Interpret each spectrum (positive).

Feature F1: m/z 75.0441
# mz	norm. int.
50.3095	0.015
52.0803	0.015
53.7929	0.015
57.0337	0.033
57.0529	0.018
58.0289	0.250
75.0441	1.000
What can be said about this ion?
C3H7O2+; most likely C3H6O2 as [M+H]+. No structure assigned. RT 12.7 min.

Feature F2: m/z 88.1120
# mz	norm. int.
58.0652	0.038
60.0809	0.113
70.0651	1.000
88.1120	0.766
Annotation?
C5H14N+; most likely C5H13N as [M+H]+. No structure assigned. RT 12.5 min.

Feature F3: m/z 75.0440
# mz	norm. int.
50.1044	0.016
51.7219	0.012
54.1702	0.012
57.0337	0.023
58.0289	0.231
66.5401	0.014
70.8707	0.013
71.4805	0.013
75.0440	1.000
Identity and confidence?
C3H7O2+; most likely C3H6O2 as [M+H]+. No structure assigned. RT 12.4 min.

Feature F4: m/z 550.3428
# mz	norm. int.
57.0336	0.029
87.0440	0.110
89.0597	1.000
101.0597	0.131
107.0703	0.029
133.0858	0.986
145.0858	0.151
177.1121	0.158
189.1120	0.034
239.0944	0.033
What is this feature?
Tentatively OCCOCCOCCOCC(COCCOCCO)(COCCOCCO)COCCOCCO or a related isomer (C23H48O13, [M+NH4]+). RT 12.3 min.
Peak formulas, by exact mass: 177.1121: C8H17O4+; 145.0858: C7H13O3+; 133.0858: C6H13O3+; 101.0597: C5H9O2+; 89.0597: C4H9O2+; 87.0440: C4H7O2+

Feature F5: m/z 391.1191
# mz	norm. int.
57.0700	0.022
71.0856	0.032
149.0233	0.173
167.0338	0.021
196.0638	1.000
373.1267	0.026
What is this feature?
The ion at 196.0638 would be the monomer if this is a proton-bound dimer. Ranked ion formulas (unconfirmed): C14H24N4O5PS+ (score 0.16, explains 85%). RT 12.7 min.

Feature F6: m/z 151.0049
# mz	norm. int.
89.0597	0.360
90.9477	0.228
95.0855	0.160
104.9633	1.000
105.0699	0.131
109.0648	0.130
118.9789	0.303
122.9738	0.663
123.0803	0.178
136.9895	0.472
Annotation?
Likely inorganic or metal-containing ion. RT 12.8 min.

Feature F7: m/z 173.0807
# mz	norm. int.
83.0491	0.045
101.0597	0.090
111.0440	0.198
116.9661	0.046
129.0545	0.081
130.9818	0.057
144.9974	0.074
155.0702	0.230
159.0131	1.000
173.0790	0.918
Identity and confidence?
Losses from the precursor: H2O to 155.0702. Low-mass fragments fit 155.0702 C8H11O3+, 129.0545 C6H9O3+, 111.0440 C6H7O2+, 101.0597 C5H9O2+. RT 12.3 min.

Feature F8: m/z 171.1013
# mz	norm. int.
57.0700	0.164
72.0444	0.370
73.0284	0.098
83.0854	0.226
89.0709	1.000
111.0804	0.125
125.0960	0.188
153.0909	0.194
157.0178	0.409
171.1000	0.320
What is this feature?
C9H15O3+; most likely C9H14O3 as [M+H]+. No structure assigned. RT 12.3 min.

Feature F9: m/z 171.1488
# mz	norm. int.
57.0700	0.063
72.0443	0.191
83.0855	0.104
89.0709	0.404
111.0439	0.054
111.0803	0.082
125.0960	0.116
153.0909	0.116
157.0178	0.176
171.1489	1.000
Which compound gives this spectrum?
Tentatively 3-Cyclohexyl-1,1-dimethylurea, CN(C)C(=O)NC1CCCCC1 or a related isomer (C9H18N2O, [M+H]+). RT 12.7 min.
Chance of each structure for C9H18N2O [M+H]+: 3-Cyclohexyl-1,1-dimethylurea, CN(C)C(=O)NC1CCCCC1 (0.29); something else (0.71)
Peak formulas, by exact mass: 171.1489: precursor; 125.0960: C8H13O+ (loss of CH6N2); 111.0803: C7H11O+ (loss of C2H8N2); 89.0709: C3H9N2O+ (loss of C6H10); 83.0855: C6H11+ (loss of C3H8N2O); 72.0443: C3H6NO+ (loss of C6H13N); 57.0700: C4H9+

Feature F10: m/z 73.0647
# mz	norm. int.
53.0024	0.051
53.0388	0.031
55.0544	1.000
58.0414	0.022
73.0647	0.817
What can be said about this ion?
C4H9O+; most likely C4H8O as [M+H]+. No structure assigned. RT 12.4 min.
Chance of each structure for C4H8O [M+H]+: Butanone, CCC(C)=O (0.47); 2-methylpropanal, CC(C)C=O (0.11); something else (0.42)
Peak formulas, by exact mass: 73.0647: precursor; 55.0544: C4H7+ (loss of H2O)

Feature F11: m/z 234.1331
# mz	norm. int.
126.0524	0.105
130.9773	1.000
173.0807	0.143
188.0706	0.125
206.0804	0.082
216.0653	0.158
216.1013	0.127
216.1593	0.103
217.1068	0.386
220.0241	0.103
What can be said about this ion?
Best ion formula, uncertain: C10H20NO5+. Another ion of the same compound would help confirm this. RT 12.2 min.

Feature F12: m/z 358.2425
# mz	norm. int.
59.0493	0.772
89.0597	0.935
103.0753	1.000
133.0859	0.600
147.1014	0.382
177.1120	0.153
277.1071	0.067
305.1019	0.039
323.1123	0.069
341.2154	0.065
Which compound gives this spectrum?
Likely COCCOCCOCCOCCOCCOCCOCCO (C15H32O8, [M+NH4]+). RT 12.2 min.
Chance of each structure for C15H32O8 [M+NH4]+: COCCOCCOCCOCCOCCOCCOCCO (0.79); something else (0.21)
Peak formulas, by exact mass: 177.1120: C8H17O4+; 147.1014: C7H15O3+ from *CCOCCOCCOC; 133.0859: C6H13O3+; 103.0753: C5H11O2+ from *CCOCCOC; 89.0597: C4H9O2+; 59.0493: C3H7O+

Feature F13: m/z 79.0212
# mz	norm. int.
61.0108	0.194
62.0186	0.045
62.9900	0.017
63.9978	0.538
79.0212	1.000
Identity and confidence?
C2H6OS, seen as [M+H]+; assigned to Dimethyl sulfoxide, C[S+](C)[O-]. RT 12.7 min.
Chance of each structure for C2H6OS [M+H]+: Dimethyl sulfoxide, C[S+](C)[O-] (0.90); something else (0.10)
Peak formulas, by exact mass: 79.0212: precursor; 61.0108: C2H5S+ (loss of H2O)

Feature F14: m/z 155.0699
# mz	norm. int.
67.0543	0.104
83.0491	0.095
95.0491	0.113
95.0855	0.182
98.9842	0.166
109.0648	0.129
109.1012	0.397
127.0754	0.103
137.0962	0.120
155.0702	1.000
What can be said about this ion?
Best ion formula, uncertain: C8H11O3+. May be an in-source fragment. RT 12.4 min.
Peak formulas, by exact mass: 155.0702: precursor; 127.0754: C7H11O2+ (loss of CO); 109.0648: C7H9O+ (loss of CH2O2); 95.0491: C6H7O+ (loss of C2H4O2); 83.0491: C5H7O+ (loss of C3H4O2); 67.0543: C5H7+ (loss of C3H4O3)

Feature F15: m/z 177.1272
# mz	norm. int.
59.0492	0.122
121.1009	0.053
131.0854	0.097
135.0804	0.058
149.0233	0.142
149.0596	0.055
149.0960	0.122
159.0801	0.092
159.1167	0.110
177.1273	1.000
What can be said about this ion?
The ion is C12H17O+. RT 12.3 min.
Peak formulas, by exact mass: 177.1273: precursor; 159.1167: C12H15+ (loss of H2O); 149.0960: C10H13O+ (loss of C2H4); 135.0804: C9H11O+ (loss of C3H6); 131.0854: C10H11+ (loss of C2H6O); 121.1009: C9H13+ (loss of C3H4O); 59.0492: C3H7O+

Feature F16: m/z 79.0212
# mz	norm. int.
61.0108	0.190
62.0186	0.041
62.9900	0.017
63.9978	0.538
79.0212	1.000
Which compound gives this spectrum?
C2H6OS, seen as [M+H]+; assigned to Dimethyl sulfoxide, C[S+](C)[O-]. RT 12.5 min.
Chance of each structure for C2H6OS [M+H]+: Dimethyl sulfoxide, C[S+](C)[O-] (0.90); something else (0.10)
Peak formulas, by exact mass: 79.0212: precursor; 61.0108: C2H5S+ (loss of H2O)

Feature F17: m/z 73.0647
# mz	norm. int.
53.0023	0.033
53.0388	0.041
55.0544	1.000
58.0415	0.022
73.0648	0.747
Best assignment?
C4H9O+; most likely C4H8O as [M+H]+. No structure assigned. Likely class: Organooxygen compounds. RT 12.8 min.
Chance of each structure for C4H8O [M+H]+: Butanone, CCC(C)=O (0.47); 2-methylpropanal, CC(C)C=O (0.11); something else (0.42)
Peak formulas, by exact mass: 73.0648: precursor; 55.0544: C4H7+ (loss of H2O)

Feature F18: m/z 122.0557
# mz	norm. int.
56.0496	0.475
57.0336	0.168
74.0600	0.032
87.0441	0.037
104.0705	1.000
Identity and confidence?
Low-mass fragments fit 56.0496 C3H6N+. RT 12.5 min.

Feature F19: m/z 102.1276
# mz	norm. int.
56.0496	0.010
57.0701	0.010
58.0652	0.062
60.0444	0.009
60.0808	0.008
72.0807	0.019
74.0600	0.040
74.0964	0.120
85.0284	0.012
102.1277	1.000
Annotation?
Likely Triethylamine, CCN(CC)CC (C6H15N, [M+H]+). RT 12.8 min.
Chance of each structure for C6H15N [M+H]+: Triethylamine, CCN(CC)CC (0.75); something else (0.25)
Peak formulas, by exact mass: 102.1277: precursor; 74.0964: C4H12N+ (loss of C2H4); 72.0807: C4H10N+ (loss of C2H6); 60.0808: C3H10N+ (loss of C3H6); 58.0652: C3H8N+ (loss of C3H8); 57.0701: C4H9+ (loss of C2H7N)

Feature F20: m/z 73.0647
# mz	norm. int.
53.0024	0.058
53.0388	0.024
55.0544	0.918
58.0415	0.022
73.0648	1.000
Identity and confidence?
C4H9O+; most likely C4H8O as [M+H]+. No structure assigned. RT 12.2 min.
Chance of each structure for C4H8O [M+H]+: Tetrahydrofuran, C1CCOC1 (0.18); Butanone, CCC(C)=O (0.08); 2-methylpropanal, CC(C)C=O (0.06); Cyclobutanol, OC1CCC1 (0.03); something else (0.65)
Peak formulas, by exact mass: 73.0648: precursor; 55.0544: C4H7+ (loss of H2O)

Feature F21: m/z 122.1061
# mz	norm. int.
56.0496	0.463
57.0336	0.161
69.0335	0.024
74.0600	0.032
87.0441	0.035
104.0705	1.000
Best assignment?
Unassigned. RT 12.5 min.

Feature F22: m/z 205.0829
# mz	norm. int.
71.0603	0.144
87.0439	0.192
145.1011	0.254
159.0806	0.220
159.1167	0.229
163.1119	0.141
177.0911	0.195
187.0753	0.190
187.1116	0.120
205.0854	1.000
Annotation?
Low-mass fragments fit 87.0439 C4H7O2+, 71.0603 C3H7N2+. RT 12.2 min.

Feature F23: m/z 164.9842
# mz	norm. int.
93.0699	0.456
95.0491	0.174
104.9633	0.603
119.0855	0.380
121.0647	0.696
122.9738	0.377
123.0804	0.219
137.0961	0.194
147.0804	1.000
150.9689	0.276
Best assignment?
Reads as iron adduct ion (FeC3H9O4+). RT 12.5 min.

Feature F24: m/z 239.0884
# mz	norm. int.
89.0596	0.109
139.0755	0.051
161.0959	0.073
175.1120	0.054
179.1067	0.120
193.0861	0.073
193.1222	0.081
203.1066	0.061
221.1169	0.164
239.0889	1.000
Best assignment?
The ion is C10H16NaO5+. Another ion of the same compound would help confirm this. RT 12.6 min.

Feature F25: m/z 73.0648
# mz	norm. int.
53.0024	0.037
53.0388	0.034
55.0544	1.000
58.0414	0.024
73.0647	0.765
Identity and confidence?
C4H9O+; most likely C4H8O as [M+H]+. No structure assigned. RT 12.6 min.
Chance of each structure for C4H8O [M+H]+: Butanone, CCC(C)=O (0.47); 2-methylpropanal, CC(C)C=O (0.11); something else (0.42)
Peak formulas, by exact mass: 73.0647: precursor; 55.0544: C4H7+ (loss of H2O)

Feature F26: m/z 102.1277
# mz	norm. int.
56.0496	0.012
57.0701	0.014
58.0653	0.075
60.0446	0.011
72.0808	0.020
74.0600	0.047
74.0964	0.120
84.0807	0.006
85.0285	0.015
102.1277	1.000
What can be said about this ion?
Likely Triethylamine, CCN(CC)CC (C6H15N, [M+H]+). Likely class: Organonitrogen compounds. RT 12.2 min.
Chance of each structure for C6H15N [M+H]+: Triethylamine, CCN(CC)CC (0.75); something else (0.25)
Peak formulas, by exact mass: 102.1277: precursor; 74.0964: C4H12N+ (loss of C2H4); 72.0808: C4H10N+ (loss of C2H6); 58.0653: C3H8N+ (loss of C3H8); 57.0701: C4H9+ (loss of C2H7N)

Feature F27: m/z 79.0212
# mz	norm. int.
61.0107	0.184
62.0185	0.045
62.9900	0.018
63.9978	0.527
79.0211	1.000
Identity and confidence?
C2H6OS, seen as [M+H]+; assigned to Dimethyl sulfoxide, C[S+](C)[O-]. RT 12.4 min.
Chance of each structure for C2H6OS [M+H]+: Dimethyl sulfoxide, C[S+](C)[O-] (0.90); something else (0.10)
Peak formulas, by exact mass: 79.0211: precursor; 61.0107: C2H5S+ (loss of H2O)

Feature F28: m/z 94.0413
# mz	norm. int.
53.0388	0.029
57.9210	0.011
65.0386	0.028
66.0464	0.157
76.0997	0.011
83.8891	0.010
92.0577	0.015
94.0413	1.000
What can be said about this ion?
Losses from the precursor: CO to 66.0464. Low-mass fragments fit 65.0386 C5H5+, 53.0388 C4H5+. RT 12.5 min.

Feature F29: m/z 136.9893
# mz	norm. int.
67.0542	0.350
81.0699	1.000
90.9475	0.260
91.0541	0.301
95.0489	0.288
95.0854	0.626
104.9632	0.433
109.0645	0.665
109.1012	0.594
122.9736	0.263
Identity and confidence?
Reads as iron adduct ion (FeC2H9O3+). This scan alone may not settle the call. RT 12.4 min.

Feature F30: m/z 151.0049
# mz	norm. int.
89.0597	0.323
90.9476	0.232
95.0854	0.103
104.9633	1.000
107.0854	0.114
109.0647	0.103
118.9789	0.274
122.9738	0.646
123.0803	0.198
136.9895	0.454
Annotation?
Likely inorganic or metal-containing ion. RT 12.4 min.

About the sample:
MS platform: Q Exactive HF
Preparation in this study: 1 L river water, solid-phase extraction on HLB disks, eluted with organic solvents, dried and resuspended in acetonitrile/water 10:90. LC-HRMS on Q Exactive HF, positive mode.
Setting: river, Luxembourg monitoring
Material: river surface water
Extract: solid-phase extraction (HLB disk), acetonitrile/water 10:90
Method: LC-HRMS Q Exactive HF, positive mode
Dataset: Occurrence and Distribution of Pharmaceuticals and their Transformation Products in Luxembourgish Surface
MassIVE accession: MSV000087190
